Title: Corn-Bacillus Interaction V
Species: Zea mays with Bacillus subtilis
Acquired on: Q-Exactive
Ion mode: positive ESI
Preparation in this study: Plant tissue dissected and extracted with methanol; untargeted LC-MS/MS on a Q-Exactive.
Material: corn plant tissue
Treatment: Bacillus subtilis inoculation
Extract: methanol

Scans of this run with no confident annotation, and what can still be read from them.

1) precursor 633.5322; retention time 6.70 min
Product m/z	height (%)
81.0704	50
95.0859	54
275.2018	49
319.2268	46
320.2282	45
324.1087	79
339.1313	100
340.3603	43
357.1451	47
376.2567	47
Tentative composition C39H70NO5+. What was isolated is the M+1 isotope of that ion.

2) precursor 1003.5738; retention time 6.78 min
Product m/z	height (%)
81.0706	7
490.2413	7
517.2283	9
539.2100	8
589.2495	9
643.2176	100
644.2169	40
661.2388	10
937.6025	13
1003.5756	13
Low-mass fragments fit 81.0706 C6H9+. Formula: undetermined. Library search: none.

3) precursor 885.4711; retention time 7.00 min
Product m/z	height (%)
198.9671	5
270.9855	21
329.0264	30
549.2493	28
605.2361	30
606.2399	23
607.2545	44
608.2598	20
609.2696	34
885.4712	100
Formula: undetermined. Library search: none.
